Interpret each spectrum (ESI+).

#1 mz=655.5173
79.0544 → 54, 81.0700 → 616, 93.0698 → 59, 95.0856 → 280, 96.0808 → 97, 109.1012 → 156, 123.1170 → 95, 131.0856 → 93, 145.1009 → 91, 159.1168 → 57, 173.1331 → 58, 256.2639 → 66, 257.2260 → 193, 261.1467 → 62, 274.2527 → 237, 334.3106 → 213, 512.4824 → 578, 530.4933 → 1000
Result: Ranked ion formulas (unconfirmed): C37H72N2O5P+ 0.36. Small ions: 173.1331 C13H17+, 159.1168 C12H15+, 145.1009 C11H13+, 131.0856 C10H11+, 123.1170 C9H15+, 109.1012 C8H13+, 96.0808 C6H10N+, 95.0856 C7H11+, 93.0698 C7H9+, 81.0700 C6H9+, 79.0544 C6H7+. RT 621 s.

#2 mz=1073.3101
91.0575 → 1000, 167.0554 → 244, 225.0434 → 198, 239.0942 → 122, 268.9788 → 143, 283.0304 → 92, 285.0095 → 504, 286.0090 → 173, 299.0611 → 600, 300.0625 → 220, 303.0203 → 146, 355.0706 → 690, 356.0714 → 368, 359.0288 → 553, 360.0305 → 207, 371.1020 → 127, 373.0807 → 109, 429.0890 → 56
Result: Likely siloxane background ion. (p = 0.95). RT 731 s.

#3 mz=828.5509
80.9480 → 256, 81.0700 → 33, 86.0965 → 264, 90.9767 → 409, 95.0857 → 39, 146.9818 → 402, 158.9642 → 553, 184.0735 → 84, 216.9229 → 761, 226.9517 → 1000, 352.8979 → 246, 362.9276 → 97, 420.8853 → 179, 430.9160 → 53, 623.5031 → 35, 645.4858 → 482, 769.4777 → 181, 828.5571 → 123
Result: Tentative composition C46H80NNaO8P+. Some main peaks are unassigned, so the spectrum may be mixed. RT 784 s.

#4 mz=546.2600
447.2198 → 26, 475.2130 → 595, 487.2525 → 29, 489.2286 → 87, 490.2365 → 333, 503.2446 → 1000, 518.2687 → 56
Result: Ranked ion formulas (unconfirmed): C31H36N3O6+ 0.35. RT 719 s.

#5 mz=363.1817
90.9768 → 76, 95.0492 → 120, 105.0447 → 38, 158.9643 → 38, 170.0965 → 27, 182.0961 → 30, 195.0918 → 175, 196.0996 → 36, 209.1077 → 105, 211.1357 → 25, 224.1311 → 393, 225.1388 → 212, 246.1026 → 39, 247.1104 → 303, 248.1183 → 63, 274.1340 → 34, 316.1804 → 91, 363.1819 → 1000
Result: Tentative composition C21H23N4O2+. (p = 0.56). RT 650 s.
Fragment ions: 363.1819: C21H23N4O2+ (precursor); 274.1340: C18H16N3+; 248.1183: C16H14N3+; 247.1104: C16H13N3+•; 246.1026: C16H12N3+; 225.1388: C15H17N2+; 224.1311: C15H16N2+•; 209.1077: C14H13N2+; 195.0918: C13H11N2+; 182.0961: C13H12N+; 170.0965: C12H12N+; 105.0447: C6H5N2+; 95.0492: C6H7O+

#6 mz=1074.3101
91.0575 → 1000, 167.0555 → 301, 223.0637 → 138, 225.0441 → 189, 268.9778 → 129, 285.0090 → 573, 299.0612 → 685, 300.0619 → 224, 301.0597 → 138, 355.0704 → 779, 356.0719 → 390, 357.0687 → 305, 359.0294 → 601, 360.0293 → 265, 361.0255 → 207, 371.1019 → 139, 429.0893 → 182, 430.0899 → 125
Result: Likely siloxane background ion. (p = 0.95). RT 723 s.

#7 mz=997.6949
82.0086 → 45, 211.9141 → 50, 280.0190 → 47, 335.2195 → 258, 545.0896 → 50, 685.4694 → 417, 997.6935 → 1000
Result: Tentative composition C57H98NaO12+. RT 763 s.
Fragment ions: 997.6935: C57H98NaO12+ (precursor); 685.4694: C41H65O8+; 335.2195: C18H32NaO4+; 280.0190: C10H9NaO8+•

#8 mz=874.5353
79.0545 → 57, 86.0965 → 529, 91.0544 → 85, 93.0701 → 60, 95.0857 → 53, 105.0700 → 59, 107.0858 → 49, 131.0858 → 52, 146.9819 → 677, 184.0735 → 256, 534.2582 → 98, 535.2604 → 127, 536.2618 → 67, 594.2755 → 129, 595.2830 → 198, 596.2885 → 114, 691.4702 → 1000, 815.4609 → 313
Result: Likely the lipid PC 42:11 (C50H78NO8P, [M+Na]+). (p = 0.90). RT 652 s.
Fragment ions: 815.4609: C47H69NaO8P+; 595.2830: C34H44O7P+; 594.2755: C34H43O7P+•; 534.2582: C26H42NNaO7P+; 146.9819: C2H5NaO4P+; 131.0858: C10H11+; 107.0858: C8H11+; 105.0700: C8H9+; 95.0857: C7H11+; 93.0701: C7H9+; 91.0544: C7H7+; 86.0965: C5H12N+; 79.0545: C6H7+

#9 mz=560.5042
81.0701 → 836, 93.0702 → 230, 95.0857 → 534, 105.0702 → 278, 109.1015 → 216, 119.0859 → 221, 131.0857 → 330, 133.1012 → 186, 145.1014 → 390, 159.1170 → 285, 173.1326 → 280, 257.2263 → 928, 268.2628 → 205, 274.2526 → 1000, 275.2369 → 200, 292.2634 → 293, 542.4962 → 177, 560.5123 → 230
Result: Tentatively the lipid Cer 36:4;O2 (C36H65NO3, [M+H]+). (p = 0.51). RT 747 s.
Fragment ions: 292.2634: C19H34NO+; 275.2369: C19H31O+; 274.2526: C19H32N+; 268.2628: C17H34NO+; 257.2263: C19H29+; 173.1326: C13H17+; 159.1170: C12H15+; 145.1014: C11H13+; 133.1012: C10H13+; 131.0857: C10H11+; 119.0859: C9H11+; 109.1015: C8H13+; 105.0702: C8H9+; 95.0857: C7H11+; 93.0702: C7H9+; 81.0701: C6H9+

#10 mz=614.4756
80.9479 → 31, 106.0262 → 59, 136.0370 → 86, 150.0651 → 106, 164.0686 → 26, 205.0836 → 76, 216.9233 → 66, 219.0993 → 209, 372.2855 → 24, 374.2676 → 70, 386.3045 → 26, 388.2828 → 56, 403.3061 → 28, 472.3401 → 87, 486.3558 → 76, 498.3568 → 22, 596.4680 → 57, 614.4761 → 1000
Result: Ranked ion formulas (unconfirmed): C36H65NNaO5+ 0.22. RT 783 s.

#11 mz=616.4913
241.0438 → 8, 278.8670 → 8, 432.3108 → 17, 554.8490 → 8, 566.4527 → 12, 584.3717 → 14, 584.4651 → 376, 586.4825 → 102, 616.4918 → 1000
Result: Neutral losses: CH2O to 586.4825, CH4O to 584.4651. RT 763 s.

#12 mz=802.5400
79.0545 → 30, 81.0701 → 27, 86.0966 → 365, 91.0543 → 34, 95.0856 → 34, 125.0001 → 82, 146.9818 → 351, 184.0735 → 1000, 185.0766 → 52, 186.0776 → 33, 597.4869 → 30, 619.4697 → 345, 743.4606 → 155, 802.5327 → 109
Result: Tentative composition C44H78NNaO8P+. Likely class: Glycerophospholipids. (p = 0.87). RT 651 s.
Fragment ions: 802.5327: C44H78NNaO8P+ (precursor); 743.4606: C41H69NaO8P+; 146.9818: C2H5NaO4P+; 86.0966: C5H12N+

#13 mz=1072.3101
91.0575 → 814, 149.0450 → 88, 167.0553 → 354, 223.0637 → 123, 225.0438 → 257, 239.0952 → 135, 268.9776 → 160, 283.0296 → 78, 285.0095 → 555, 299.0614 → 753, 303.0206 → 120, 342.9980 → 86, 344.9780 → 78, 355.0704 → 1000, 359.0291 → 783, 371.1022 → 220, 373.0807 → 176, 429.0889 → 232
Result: Likely siloxane background ion. (p = 0.95). RT 725 s.

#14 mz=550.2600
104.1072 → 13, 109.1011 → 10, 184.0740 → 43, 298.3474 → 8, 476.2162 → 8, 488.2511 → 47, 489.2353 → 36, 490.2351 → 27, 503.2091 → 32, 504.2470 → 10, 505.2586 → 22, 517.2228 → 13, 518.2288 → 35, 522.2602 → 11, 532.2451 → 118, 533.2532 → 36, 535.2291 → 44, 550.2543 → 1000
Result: Small ions: 109.1011 C8H13+, 104.1072 C5H14NO+. RT 656 s.

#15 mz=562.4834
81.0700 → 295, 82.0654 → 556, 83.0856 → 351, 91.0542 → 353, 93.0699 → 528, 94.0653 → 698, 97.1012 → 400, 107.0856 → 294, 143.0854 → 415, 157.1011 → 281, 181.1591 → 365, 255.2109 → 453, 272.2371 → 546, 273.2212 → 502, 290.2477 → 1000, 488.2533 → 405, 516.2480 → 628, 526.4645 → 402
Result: Tentative composition C35H64NO4+. (p = 0.79). RT 731 s.
Fragment ions: 290.2477: C19H32NO+; 273.2212: C19H29O+; 272.2371: C19H30N+; 255.2109: C19H27+; 181.1591: C12H21O+; 157.1011: C12H13+; 143.0854: C11H11+; 107.0856: C8H11+; 97.1012: C7H13+; 94.0653: C6H8N+; 93.0699: C7H9+; 91.0542: C7H7+; 83.0856: C6H11+; 82.0654: C5H8N+; 81.0700: C6H9+

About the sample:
Source given for the study: environmental samples
Mass spectrometer: Q Exactive
Method: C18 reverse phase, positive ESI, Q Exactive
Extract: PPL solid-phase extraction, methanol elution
Material: seawater dissolved organic matter
Dataset: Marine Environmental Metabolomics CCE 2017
